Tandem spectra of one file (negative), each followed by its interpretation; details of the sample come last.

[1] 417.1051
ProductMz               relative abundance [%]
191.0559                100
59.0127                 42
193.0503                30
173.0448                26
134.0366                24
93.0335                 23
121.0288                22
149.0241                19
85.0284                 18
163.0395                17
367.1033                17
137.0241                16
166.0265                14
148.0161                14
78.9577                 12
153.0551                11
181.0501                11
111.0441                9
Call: Likely magnesium adduct ion: MgC16H24NO8Cl-. Estimated probability 0.55. CE 27.5.

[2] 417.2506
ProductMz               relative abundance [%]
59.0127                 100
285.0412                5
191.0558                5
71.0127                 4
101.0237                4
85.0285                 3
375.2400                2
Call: Candidate ion formulas, none certain: C22H33N4O4- (score 0.24, explains 73%). CE 27.5.

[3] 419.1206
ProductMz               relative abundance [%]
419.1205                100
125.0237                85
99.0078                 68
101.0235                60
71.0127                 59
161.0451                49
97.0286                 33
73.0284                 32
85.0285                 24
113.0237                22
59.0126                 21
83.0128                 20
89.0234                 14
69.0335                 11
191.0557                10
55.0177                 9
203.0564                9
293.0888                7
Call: Candidate ion formulas, none certain: C18H19N4O8- (score 0.38, explains 98%). CE 27.5.

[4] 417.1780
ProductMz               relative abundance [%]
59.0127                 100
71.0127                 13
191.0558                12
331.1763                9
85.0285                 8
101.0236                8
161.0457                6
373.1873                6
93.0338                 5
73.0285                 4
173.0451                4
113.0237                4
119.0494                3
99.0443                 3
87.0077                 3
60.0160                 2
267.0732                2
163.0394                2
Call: Candidate ion formulas, none certain: C20H25N4O6- (score 0.41, explains 92%). CE 27.5.

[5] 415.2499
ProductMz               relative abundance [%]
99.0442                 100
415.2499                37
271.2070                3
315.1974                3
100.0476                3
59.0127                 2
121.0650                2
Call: Ion C25H35O5-, likely [M-H]- of C25H36O5; structure open. CE 27.5.

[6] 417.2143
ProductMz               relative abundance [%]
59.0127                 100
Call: Best ion formula, uncertain: C20H33O9-. CE 27.5.

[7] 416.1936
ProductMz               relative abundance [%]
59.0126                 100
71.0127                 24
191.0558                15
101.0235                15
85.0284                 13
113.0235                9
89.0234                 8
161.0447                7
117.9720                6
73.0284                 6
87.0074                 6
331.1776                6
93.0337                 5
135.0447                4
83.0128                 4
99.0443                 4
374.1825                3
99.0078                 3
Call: Unassigned. CE 27.5.

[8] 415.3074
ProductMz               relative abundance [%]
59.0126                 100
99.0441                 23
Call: Candidate ion formulas, none certain: C24H39N4O2- (score 0.40, explains 89%). CE 27.5.

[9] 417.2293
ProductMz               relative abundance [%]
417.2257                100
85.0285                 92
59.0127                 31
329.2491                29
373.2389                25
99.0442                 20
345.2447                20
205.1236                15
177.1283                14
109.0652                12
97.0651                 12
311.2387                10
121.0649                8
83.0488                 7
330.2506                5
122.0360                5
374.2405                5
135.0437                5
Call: Fragments with one fitting formula: 122.0360 C5H4N3O-. Candidate ion formulas, none certain: C17H33N6O4S- (score 0.13, explains 93%). CE 27.5.

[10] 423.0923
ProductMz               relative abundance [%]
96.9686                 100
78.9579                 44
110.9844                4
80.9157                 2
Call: Reads as inorganic or metal-containing ion. Estimated probability 0.80. CE 27.5.

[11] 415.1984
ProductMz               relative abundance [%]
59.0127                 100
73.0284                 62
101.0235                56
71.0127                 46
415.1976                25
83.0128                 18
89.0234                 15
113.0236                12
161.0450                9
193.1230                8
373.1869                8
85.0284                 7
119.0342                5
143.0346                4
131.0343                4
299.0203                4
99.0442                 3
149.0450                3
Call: Candidate ion formulas, none certain: C21H27N4O5- (score 0.37, explains 91%). CE 27.5.

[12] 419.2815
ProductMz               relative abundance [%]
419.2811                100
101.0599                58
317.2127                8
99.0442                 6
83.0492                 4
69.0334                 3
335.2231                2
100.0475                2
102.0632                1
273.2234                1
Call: Candidate ion formulas, none certain: C26H35N4O- (score 0.41, explains 69%). CE 27.5.

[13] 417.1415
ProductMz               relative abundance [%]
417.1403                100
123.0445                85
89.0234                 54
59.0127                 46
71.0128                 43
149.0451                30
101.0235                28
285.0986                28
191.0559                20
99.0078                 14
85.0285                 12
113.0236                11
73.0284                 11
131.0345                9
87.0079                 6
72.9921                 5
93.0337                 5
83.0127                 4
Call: Mass differences fit C5H8O4 to 285.0986. Candidate ion formulas, none certain: C19H21N4O7- (score 0.40, explains 97%). CE 27.5.

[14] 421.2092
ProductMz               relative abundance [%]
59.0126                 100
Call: Candidate ion formulas, none certain: C20H29N4O6- (score 0.30, explains 94%). CE 27.5.

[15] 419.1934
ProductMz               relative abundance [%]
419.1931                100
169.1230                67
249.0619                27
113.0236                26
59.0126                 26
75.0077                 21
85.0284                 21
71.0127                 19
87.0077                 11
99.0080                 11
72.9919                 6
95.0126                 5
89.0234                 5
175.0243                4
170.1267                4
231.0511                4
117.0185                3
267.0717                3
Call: Candidate ion formulas, none certain: C21H28FN4O2S- (score 0.74, explains 88%). The first would be C21H29FN4O2S as [M-H]-. If C21H28FN4O2S-: assigned ions: 249.0619 C11H10FN4S-, 175.0243 C7H8FO2S-, 169.1230 C10H17O2-, 117.0185 C5H6FS-. CE 27.5.

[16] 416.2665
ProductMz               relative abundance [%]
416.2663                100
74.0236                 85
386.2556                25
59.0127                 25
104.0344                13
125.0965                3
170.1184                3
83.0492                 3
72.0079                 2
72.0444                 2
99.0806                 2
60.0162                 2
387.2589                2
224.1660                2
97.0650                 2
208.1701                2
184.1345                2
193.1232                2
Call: Mass differences fit CH2O to 386.2556. CE 27.5.

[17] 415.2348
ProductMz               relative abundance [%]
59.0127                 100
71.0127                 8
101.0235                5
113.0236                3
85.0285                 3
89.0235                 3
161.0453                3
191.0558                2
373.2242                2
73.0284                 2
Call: Candidate ion formulas, none certain: C22H31N4O4- (score 0.37, explains 80%). CE 27.5.

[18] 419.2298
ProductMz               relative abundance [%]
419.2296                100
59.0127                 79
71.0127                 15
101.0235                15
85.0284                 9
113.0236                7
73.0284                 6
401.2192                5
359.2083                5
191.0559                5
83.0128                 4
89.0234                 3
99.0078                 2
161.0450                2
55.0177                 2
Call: Candidate ion formulas, none certain: C21H31N4O5- (score 0.51, explains 95%). The first would be C21H32N4O5 as [M-H]-. CE 27.5.

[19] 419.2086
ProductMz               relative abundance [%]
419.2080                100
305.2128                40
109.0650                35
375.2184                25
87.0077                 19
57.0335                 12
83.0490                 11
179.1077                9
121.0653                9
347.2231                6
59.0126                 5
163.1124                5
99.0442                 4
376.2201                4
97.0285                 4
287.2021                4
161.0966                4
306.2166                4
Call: Mass differences fit CO2 to 375.2184. CE 27.5.

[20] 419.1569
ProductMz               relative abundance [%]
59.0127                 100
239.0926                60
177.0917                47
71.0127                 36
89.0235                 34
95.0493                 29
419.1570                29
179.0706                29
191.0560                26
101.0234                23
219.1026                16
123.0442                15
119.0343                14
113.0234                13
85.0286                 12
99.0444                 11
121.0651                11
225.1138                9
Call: Ion C18H27O11-, likely [M-H]- of C18H28O11; structure open. CE 27.5.

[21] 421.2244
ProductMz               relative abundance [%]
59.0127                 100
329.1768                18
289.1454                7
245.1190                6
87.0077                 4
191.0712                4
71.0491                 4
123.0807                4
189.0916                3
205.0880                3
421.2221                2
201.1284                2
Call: Candidate ion formulas, none certain: C24H29N4O3- (score 0.52, explains 80%). The first would be C24H30N4O3 as [M-H]-. If C24H29N4O3-: peaks explained: 329.1768 C21H21N4-, 245.1190 C15H17O3-, 191.0712 C11H11O3-. CE 27.5.

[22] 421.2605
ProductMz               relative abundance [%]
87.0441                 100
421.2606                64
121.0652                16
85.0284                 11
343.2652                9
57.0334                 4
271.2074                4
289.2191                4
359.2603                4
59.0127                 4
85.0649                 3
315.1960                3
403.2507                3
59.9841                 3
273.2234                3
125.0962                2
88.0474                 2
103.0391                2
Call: Candidate ion formulas, none certain: C25H33N4O2- (score 0.29, explains 83%). CE 27.5.

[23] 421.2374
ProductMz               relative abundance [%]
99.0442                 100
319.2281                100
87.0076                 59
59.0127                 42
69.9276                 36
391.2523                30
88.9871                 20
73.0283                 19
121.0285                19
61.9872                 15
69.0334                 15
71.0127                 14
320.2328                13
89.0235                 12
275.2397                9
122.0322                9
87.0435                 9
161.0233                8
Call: Candidate ion formulas, none certain: C22H34ClN4O2- (score 0.08, explains 69%). CE 27.5.

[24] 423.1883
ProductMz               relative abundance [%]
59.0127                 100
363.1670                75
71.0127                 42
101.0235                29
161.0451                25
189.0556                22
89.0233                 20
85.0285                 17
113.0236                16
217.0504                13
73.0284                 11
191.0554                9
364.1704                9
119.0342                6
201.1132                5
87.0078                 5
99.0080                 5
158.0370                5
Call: Mass differences fit C2H4O2 to 363.1670. Candidate ion formulas, none certain: C19H27N4O7- (score 0.29, explains 94%). CE 27.5.

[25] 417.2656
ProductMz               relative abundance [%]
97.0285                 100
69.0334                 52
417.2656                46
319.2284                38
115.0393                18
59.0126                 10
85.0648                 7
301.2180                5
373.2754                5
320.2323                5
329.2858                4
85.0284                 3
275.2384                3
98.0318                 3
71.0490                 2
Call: Best ion formula, uncertain: C25H37O5-. CE 27.5.

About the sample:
Organism listed for the study: Solidago canadensis
MS platform: Q Exactive
Data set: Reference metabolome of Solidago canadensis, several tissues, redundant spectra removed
